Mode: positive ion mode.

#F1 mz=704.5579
{"msms": [[184.073, 480, "C5H15NO4P+"], [185.077, 30], [313.274, 999, "C19H37O3+"], [341.305, 166, "C21H41O3+"], [364.261, 42, "C18H39NO4P+"], [392.292, 258, "C20H43NO4P+"], [563.541, 25]]}
Annotation: A weak lead: PE O-34:1, C39H78NO7P, [M+H]+. Estimated probability 0.51. Elutes at 8.1 min. Collision energy 23.

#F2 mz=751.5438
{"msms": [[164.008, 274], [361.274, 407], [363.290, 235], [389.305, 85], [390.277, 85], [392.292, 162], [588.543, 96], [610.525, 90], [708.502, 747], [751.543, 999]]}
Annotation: Tentative composition C41H78NNaO7P+. The selected precursor is its M+1 isotope peak. Estimated probability 0.81. Elutes at 7.9 min. Collision energy 23.

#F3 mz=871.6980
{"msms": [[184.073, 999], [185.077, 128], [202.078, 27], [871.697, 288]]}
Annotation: Lipid PC 42:2 (C50H96NO8P, [M+H]+); chains and positions are not fixed. The selected precursor is its M+1 isotope peak. Estimated probability 0.92. Elutes at 9.0 min. Collision energy 23.

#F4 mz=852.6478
{"msms": [[184.073, 999, "C5H15NO4P+"], [784.579, 21], [793.512, 56], [852.658, 209]]}
Annotation: Tentative composition C49H91NO8P+. Estimated probability 0.72. Elutes at 8.2 min. Collision energy 23.

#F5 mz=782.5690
{"msms": [[146.982, 99, "C2H5NaO4P+"], [164.008, 175, "C2H8NNaO4P+"], [184.073, 474], [392.324, 68], [577.517, 76, "C35H70NaO4+"], [599.500, 230, "C37H68NaO4+ (C5H14NO4P lost)"], [641.544, 131], [723.489, 404], [739.525, 167, "C40H77NaO8P+ (C2H5N lost)"], [782.565, 999, "C42H82NNaO8P+ (precursor)"]]}
Annotation: Tentative composition C42H82NNaO8P+. This ion alone may not settle the call. Estimated probability 0.84. Elutes at 8.1 min. Collision energy 23.

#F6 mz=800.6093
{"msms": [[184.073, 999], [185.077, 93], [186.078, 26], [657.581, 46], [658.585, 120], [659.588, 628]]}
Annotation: Tentative composition C45H85NO8P+. The selected precursor is its M+2 isotope peak. Estimated probability 0.63. The spectrum may be mixed. Elutes at 8.3 min. Collision energy 23.

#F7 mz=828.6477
{"msms": [[184.073, 999, "C5H15NO4P+"], [828.647, 254, "C47H91NO8P+ (precursor)"]]}
Annotation: Ion C47H91NO8P+, likely [M+H]+ of C47H90NO8P; structure open. Estimated probability 0.84. Elutes at 8.2 min. Collision energy 23.

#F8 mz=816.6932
{"msms": [[184.073, 999, "C5H15NO4P+"], [185.077, 298], [186.078, 176], [631.564, 43]]}
Annotation: Tentative composition C46H95N3O6P+. This ion alone may not settle the call. Estimated probability 0.76. Elutes at 8.2 min. Collision energy 23.

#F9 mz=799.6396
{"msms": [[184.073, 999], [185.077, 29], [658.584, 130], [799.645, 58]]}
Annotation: Lipid PC O-38:3 (C46H88NO7P, [M+H]+); chains and positions are not fixed. The selected precursor is its M+1 isotope peak. Estimated probability 0.92. The spectrum may be mixed. Elutes at 8.2 min. Collision energy 23.

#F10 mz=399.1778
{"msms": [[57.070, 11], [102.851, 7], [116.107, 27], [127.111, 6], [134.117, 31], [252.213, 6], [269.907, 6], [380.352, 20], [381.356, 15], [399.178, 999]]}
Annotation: Tentative composition C21H28NaO6+. This ion alone may not settle the call. Elutes at 8.1 min. Collision energy 23.

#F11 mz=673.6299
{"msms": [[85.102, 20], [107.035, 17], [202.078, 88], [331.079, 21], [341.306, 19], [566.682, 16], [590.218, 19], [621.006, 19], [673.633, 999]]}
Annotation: No confident match or formula. Elutes at 9.1 min. Collision energy 23.

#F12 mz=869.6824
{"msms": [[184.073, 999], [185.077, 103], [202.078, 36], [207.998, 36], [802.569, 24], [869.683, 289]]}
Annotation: Likely the lipid PC 42:3 (C50H94NO8P, [M+H]+). The selected precursor is its M+1 isotope peak. Estimated probability 0.78. Elutes at 8.6 min. Collision energy 23.

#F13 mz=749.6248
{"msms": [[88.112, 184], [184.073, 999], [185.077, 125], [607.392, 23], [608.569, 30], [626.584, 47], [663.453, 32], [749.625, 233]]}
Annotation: Likely the lipid PC O-34:0 (C42H86NO7P, [M+H]+). The selected precursor is its M+1 isotope peak. Estimated probability 0.83. Elutes at 8.2 min. Collision energy 23.

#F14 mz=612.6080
{"msms": [[264.268, 999, "C18H34N+"], [357.068, 28], [612.607, 252, "C42H78NO+ (precursor)"]]}
Annotation: Tentative composition C42H78NO+. A better scan would help confirm this. Estimated probability 0.89. Elutes at 8.9 min. Collision energy 23.

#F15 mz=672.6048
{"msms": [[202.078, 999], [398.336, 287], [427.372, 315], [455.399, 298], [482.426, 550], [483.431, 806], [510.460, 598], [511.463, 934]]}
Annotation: Tentative composition C40H80NO6+. The selected precursor is its M+2 isotope peak. Elutes at 9.1 min. Collision energy 23.

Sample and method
Sample origin: Homo sapiens
Mass spectrometer: Thermo Orbitrap Exploris 240
Study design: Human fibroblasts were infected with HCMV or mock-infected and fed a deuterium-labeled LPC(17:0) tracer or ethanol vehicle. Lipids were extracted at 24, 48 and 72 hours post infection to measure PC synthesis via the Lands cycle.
Sample: time: 24 hours post infection; treatment: HCMV infection (TB40/E-GFP); strain: HFF-hTERT fibroblasts; material: cultured fibroblast cells; chromatography: Reversed phase; Phenomenex Kinetex C18 (100 x 2.1mm,2.6um)
Title: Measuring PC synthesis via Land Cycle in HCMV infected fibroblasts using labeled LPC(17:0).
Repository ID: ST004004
